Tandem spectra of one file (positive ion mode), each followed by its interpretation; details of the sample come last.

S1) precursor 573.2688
573.267 ... 19 C29H42NaO10+ precursor
473.216 ... 41
291.122 ... 16 C16H19O5+ (piece *C(C)C(OC(=O)C(C)=CC)c1cc(OC)c2c(c1)OCO2)
283.154 ... 4 C15H23O5+
261.112 ... 2
237.226 ... 3
237.146 ... 100 C12H22NaO3+
215.163 ... 9 C12H23O3+ (piece *C(C)(O)C(C)OC(=O)CCCCCCC)
127.110 ... 5
83.049 ... 32 C5H7O+ (piece *C(=O)C(C)=CC)
[M+Na]+ of C29H42O10, probably Neohelmanthicin B, CC=C(C)C(=O)OC(c1cc(OC)c2c(c1)OCO2)C(C)OC(=O)C(C)(O)C(C)OC(=O)CCCCCCC. RT = 272 s.
Possible structures for C29H42O10 [M+Na]+ (probability): 0.71 Neohelmanthicin B, CC=C(C)C(=O)OC(c1cc(OC)c2c(c1)OCO2)C(C)OC(=O)C(C)(O)C(C)OC(=O)CCCCCCC | 0.29 something else

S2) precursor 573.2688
289.105 ... 6
237.146 ... 38 C12H22NaO3+
209.080 ... 7 C11H13O4+
179.070 ... 6 C10H11O3+
127.111 ... 41 C8H15O+ (piece *C(=O)CCCCCCC)
123.116 ... 5 C9H15+
83.049 ... 100 C5H7O+ (piece *C(=O)C(C)=CC)
69.033 ... 5 C4H5O+
57.070 ... 32 C4H9+
55.053 ... 43 C4H7+
[M+Na]+ of C29H42O10, probably Neohelmanthicin B, CC=C(C)C(=O)OC(c1cc(OC)c2c(c1)OCO2)C(C)OC(=O)C(C)(O)C(C)OC(=O)CCCCCCC. RT = 272 s.
Possible structures for C29H42O10 [M+Na]+ (probability): 0.75 Neohelmanthicin B, CC=C(C)C(=O)OC(c1cc(OC)c2c(c1)OCO2)C(C)OC(=O)C(C)(O)C(C)OC(=O)CCCCCCC | 0.25 something else

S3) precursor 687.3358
231.101 ... 61 C14H15O3+
213.089 ... 31 C12H14NaO2+
189.090 ... 49 C12H13O2+
185.096 ... 41 C13H13O+
161.095 ... 44 C11H13O+
83.048 ... 46 C5H7O+
71.084 ... 35 C5H11+
67.053 ... 46 C5H7+
57.069 ... 100 C4H9+
55.054 ... 33 C4H7+
C35H52NaO12+; most likely C35H52O12 as [M+Na]+. No structure assigned. RT = 273 s.
Possible structures for C35H52O12 [M+Na]+ (probability): 0.39 CC=C(C)C(=O)OC1C(C)=C2C(C1OC(=O)CCCCCCC)C(C)(OC(C)=O)CC(OC(=O)C(C)CC)C1(O)C2OC(=O)C1(C)O | 0.11 CC=C(C)C(=O)OC1C(C)=C2C(C1OC(=O)CCCC(C)CC)C(C)(OC(C)=O)CC(OC(=O)C(C)CC)C1(O)C2OC(=O)C1(C)O | 0.06 CC=C(C)C(=O)OC1C(C)=C2C(C1OC(=O)CCCCC(C)C)C(C)(OC(C)=O)CC(OC(=O)C(C)CC)C1(O)C2OC(=O)C1(C)O | 0.03 CC=C(C)C(=O)OC1C(C)=C2C(C1OC(=O)CCCCCCC)C(C)(OC(C)=O)CCC(OC(=O)CCC)C1(O)C2OC(=O)C1(C)O | 0.41 something else

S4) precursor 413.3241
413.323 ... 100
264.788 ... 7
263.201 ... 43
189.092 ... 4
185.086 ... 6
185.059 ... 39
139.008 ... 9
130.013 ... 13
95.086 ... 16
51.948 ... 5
Tentative composition C22H46NaO5+. A better scan would help confirm this. RT = 273 s

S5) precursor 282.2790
282.279 ... 100 C18H36NO+ precursor
265.255 ... 18
247.239 ... 31
198.185 ... 19 C12H24NO+ loss of C6H12
169.158 ... 18 C11H21O+ loss of C7H15N
156.138 ... 19 C9H18NO+ loss of C9H18
135.113 ... 14
121.101 ... 20 C9H13+ loss of C9H23NO
83.084 ... 13
69.069 ... 20 C5H9+
Ion formula C18H36NO+; adduct and structure open. RT = 274 s

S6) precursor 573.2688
573.266 ... 30 C29H42NaO10+ precursor
473.215 ... 52
291.121 ... 24
283.152 ... 7
279.121 ... 5
243.157 ... 5 C11H24NaO4+
237.145 ... 100 C12H22NaO3+
237.106 ... 4
127.111 ... 6 C8H15O+ (piece *C(=O)CCCCCCC)
83.049 ... 56 C5H7O+ (piece *C(=O)C(C)=CC)
[M+Na]+ of C29H42O10, probably Neohelmanthicin B, CC=C(C)C(=O)OC(c1cc(OC)c2c(c1)OCO2)C(C)OC(=O)C(C)(O)C(C)OC(=O)CCCCCCC. Class: Benzodioxoles. RT = 274 s.
Possible structures for C29H42O10 [M+Na]+ (probability): 0.71 Neohelmanthicin B, CC=C(C)C(=O)OC(c1cc(OC)c2c(c1)OCO2)C(C)OC(=O)C(C)(O)C(C)OC(=O)CCCCCCC | 0.29 something else

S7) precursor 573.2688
243.156 ... 4 C11H24NaO4+
237.144 ... 14
231.062 ... 6 C11H12NaO4+
147.044 ... 4 C9H7O2+
127.111 ... 20 C8H15O+ (piece *C(=O)CCCCCCC)
93.067 ... 4
83.049 ... 100 C5H7O+ (piece *C(=O)C(C)=CC)
59.048 ... 6
57.070 ... 46 C4H9+
55.052 ... 23
[M+Na]+ of C29H42O10, probably Neohelmanthicin B, CC=C(C)C(=O)OC(c1cc(OC)c2c(c1)OCO2)C(C)OC(=O)C(C)(O)C(C)OC(=O)CCCCCCC. RT = 274 s.
Possible structures for C29H42O10 [M+Na]+ (probability): 0.75 Neohelmanthicin B, CC=C(C)C(=O)OC(c1cc(OC)c2c(c1)OCO2)C(C)OC(=O)C(C)(O)C(C)OC(=O)CCCCCCC | 0.25 something else

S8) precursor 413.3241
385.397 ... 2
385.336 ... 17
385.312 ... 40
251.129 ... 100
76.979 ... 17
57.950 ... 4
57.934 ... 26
Tentative composition C22H46NaO5+. A better scan would help confirm this. Much of the strong signal is not assigned to this ion. RT = 276 s

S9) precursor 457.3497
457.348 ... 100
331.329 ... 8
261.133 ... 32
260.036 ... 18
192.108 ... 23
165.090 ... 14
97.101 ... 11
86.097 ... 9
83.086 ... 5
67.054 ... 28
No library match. No confident formula. By mass alone: 97.101 C7H13+, 86.097 C5H12N+, 67.054 C5H7+. RT = 276 s

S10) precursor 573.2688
573.269 ... 33 C29H42NaO10+ precursor
473.215 ... 50
322.887 ... 5
317.250 ... 5
291.122 ... 29 C16H19O5+ (piece *C(C)C(OC(=O)C(C)=CC)c1cc(OC)c2c(c1)OCO2)
283.151 ... 6 C13H24NaO5+
243.157 ... 12 C11H24NaO4+
237.145 ... 100 C12H22NaO3+
209.081 ... 5 C11H13O4+
83.048 ... 41 C5H7O+ (piece *C(=O)C(C)=CC)
[M+Na]+ of C29H42O10, probably Neohelmanthicin B, CC=C(C)C(=O)OC(c1cc(OC)c2c(c1)OCO2)C(C)OC(=O)C(C)(O)C(C)OC(=O)CCCCCCC. RT = 277 s.
Possible structures for C29H42O10 [M+Na]+ (probability): 0.70 Neohelmanthicin B, CC=C(C)C(=O)OC(c1cc(OC)c2c(c1)OCO2)C(C)OC(=O)C(C)(O)C(C)OC(=O)CCCCCCC | 0.30 something else

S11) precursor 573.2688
265.160 ... 6
237.147 ... 18
127.112 ... 13 C8H15O+ (piece *C(=O)CCCCCCC)
91.054 ... 7 C7H7+ benzyl/tropylium
83.049 ... 100 C5H7O+ (piece *C(=O)C(C)=CC)
81.069 ... 25 C6H9+
71.084 ... 9
59.059 ... 9
57.069 ... 61 C4H9+
55.053 ... 28 C4H7+
[M+Na]+ of C29H42O10, probably Neohelmanthicin B, CC=C(C)C(=O)OC(c1cc(OC)c2c(c1)OCO2)C(C)OC(=O)C(C)(O)C(C)OC(=O)CCCCCCC. RT = 277 s.
Possible structures for C29H42O10 [M+Na]+ (probability): 0.74 Neohelmanthicin B, CC=C(C)C(=O)OC(c1cc(OC)c2c(c1)OCO2)C(C)OC(=O)C(C)(O)C(C)OC(=O)CCCCCCC | 0.26 something else

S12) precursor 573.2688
573.268 ... 100 C29H42NaO10+ precursor
555.396 ... 2
555.348 ... 3
473.215 ... 5
291.124 ... 14
237.148 ... 22 C14H21O3+
231.062 ... 3 C11H12NaO4+
200.954 ... 2
135.081 ... 2 C9H11O+
83.050 ... 9 C5H7O+
[M+Na]+ of C29H42O10; best candidate, uncertain: Neohelmanthicin B, CC=C(C)C(=O)OC(c1cc(OC)c2c(c1)OCO2)C(C)OC(=O)C(C)(O)C(C)OC(=O)CCCCCCC. RT = 278 s.
Possible structures for C29H42O10 [M+Na]+ (probability): 0.68 Neohelmanthicin B, CC=C(C)C(=O)OC(c1cc(OC)c2c(c1)OCO2)C(C)OC(=O)C(C)(O)C(C)OC(=O)CCCCCCC | 0.32 something else

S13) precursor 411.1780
196.226 ... 4
173.020 ... 100 C8H6NaO3+
166.066 ... 3
166.031 ... 32
151.199 ... 9
98.984 ... 46
98.954 ... 46
71.086 ... 39 C5H11+
57.071 ... 55 C4H9+
Tentative composition C22H28NaO6+. A better scan would help confirm this. RT = 278 s

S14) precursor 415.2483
415.253 ... 2
151.074 ... 13 C9H11O2+
123.115 ... 2
83.093 ... 2
83.049 ... 100 C5H7O+
75.043 ... 4
55.054 ... 31 C4H7+
40.960 ... 1
C25H35O5+; most likely C25H34O5 as [M+H]+. No structure assigned. RT = 280 s

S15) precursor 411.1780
241.246 ... 6
188.225 ... 29
161.132 ... 40 C12H17+
98.985 ... 15
81.875 ... 22
71.084 ... 41 C5H11+
57.069 ... 100
57.033 ... 92 C3H5O+
55.053 ... 18
43.053 ... 93 C3H7+
Tentative composition C22H28NaO6+. A better scan would help confirm this. RT = 281 s

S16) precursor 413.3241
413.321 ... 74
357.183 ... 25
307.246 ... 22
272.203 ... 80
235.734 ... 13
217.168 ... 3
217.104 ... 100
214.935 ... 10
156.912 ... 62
Tentative composition C22H46NaO5+. A better scan would help confirm this. RT = 283 s

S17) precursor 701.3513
415.169 ... 51
387.142 ... 72
337.181 ... 65 C22H25O3+
231.102 ... 61 C14H15O3+
213.091 ... 76 C14H13O2+
189.091 ... 100 C12H13O2+
171.082 ... 76
161.094 ... 60 C9H14NaO+
143.084 ... 68
57.068 ... 57
Tentative composition C36H54NaO12+. A better scan would help confirm this. RT = 287 s

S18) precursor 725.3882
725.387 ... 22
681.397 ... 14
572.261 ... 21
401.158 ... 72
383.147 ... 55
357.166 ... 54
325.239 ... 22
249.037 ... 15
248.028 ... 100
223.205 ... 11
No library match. No confident formula. Mass differences fit CO2 to 681.397. RT = 288 s

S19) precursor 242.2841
124.115 ... 3
88.034 ... 11
85.099 ... 26
71.085 ... 25 C5H11+ loss of C11H25N
57.069 ... 100 C4H9+ loss of C12H27N
43.053 ... 18
41.045 ... 17
Ion formula C16H36N+; adduct and structure open. A better scan would help confirm this. RT = 288 s

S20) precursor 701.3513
641.322 ... 23
281.081 ... 22 C17H13O4+
277.109 ... 23
237.088 ... 46 C14H14NaO2+
231.103 ... 49
189.091 ... 100 C12H13O2+
185.096 ... 37 C13H13O+
171.080 ... 50 C12H11O+
161.095 ... 28 C11H13O+
143.085 ... 38 C11H11+
Tentative composition C36H54NaO12+. A better scan would help confirm this. RT = 289 s

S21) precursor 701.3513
701.351 ... 100 C36H54NaO12+ precursor
641.330 ... 21
601.296 ... 11
541.277 ... 15
469.185 ... 5
387.143 ... 6 C21H23O7+
369.130 ... 5 C19H22NaO6+
365.208 ... 6
341.136 ... 5
281.078 ... 5 C15H14NaO4+
C36H54NaO12+; most likely C36H54O12 as [M+Na]+. No structure assigned. RT = 292 s.
Possible structures for C36H54O12 [M+Na]+ (probability): 0.11 CC=C(C)C(=O)OC1C(C)=C2C(C1OC(=O)CCCCCCCCC)C(C)(OC(C)=O)CC(OC(=O)CCC)C1(O)C2OC(=O)C1(C)O (in silico) | 0.09 CC=C(C)C(=O)OC1C(C)=C2C(C1OC(=O)CCCCCCC)C(C)(OC(=O)CCC)CC(OC(=O)CCC)C1(O)C2OC(=O)C1(C)O | 0.06 CC=C(C)C(=O)OC1C(C)=C2C(C1OC(=O)CCCCC(C)CC)C(C)(OC(C)=O)CC(OC(=O)C(C)CC)C1(O)C2OC(=O)C1(C)O | 0.74 something else

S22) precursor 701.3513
409.236 ... 14
387.143 ... 16
277.106 ... 26 C15H17O5+
237.087 ... 26 C14H14NaO2+
231.101 ... 21 C14H15O3+
189.091 ... 100 C12H13O2+
143.086 ... 22
83.050 ... 44 C5H7O+
71.085 ... 14 C5H11+
43.017 ... 25 C2H3O+
Tentative composition C36H54NaO12+. A better scan would help confirm this. RT = 292 s

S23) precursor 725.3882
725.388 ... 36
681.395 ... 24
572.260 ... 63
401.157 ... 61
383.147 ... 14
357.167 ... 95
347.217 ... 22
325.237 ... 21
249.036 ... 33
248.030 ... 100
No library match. No confident formula. Mass differences fit CO2 to 681.395. RT = 292 s

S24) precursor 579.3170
519.294 ... 100 C29H43O8+ loss of C2H4O2
365.158 ... 19 C19H25O7+
347.149 ... 19 C19H23O6+
277.105 ... 66
259.133 ... 20 C16H19O3+
259.096 ... 31 C15H15O4+
231.101 ... 65 C14H15O3+
217.084 ... 35
189.089 ... 21
161.095 ... 47 C11H13O+
C31H47O10+; most likely C31H46O10 as [M+H]+. No structure assigned. RT = 293 s

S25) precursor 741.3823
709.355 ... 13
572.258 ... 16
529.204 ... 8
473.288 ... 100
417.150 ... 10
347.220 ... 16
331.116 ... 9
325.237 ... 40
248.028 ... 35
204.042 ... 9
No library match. Tentative formulas, best first: C39H58NaO12+ (score 0.14, explains 97%). Mass differences fit CH4O to 709.355. RT = 294 s

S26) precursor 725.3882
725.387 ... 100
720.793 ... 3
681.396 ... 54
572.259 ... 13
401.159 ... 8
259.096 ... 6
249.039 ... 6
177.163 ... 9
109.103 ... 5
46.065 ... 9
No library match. No confident formula. Mass differences fit CO2 to 681.396. By mass alone: 46.065 C2H8N+. RT = 294 s

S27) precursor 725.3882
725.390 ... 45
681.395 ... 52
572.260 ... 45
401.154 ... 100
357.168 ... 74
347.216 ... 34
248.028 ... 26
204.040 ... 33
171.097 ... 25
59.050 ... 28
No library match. No confident formula. Mass differences fit CO2 to 681.395. RT = 295 s

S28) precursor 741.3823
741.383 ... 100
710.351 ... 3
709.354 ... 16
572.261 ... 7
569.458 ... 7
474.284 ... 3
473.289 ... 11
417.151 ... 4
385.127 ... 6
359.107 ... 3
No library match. No confident formula. Mass differences fit CH4O to 709.354. RT = 296 s

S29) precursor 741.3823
710.358 ... 16
709.352 ... 85 C38H54NaO11+ loss of CH4O
572.259 ... 57
473.287 ... 31
385.124 ... 100 C19H22NaO7+
325.236 ... 33
249.037 ... 19 C10H10NaO6+
248.028 ... 59 C10H9NaO6+•
177.126 ... 18
83.085 ... 29 C6H11+
Tentative composition C39H58NaO12+. RT = 296 s

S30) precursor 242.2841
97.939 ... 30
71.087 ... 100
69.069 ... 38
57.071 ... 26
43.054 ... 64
Ion formula C16H36N+; adduct and structure open. RT = 296 s

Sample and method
Organism: Thapsia garganica
Preparation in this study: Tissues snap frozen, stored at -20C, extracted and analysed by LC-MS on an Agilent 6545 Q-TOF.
Title: Thapsia Chemical Defense
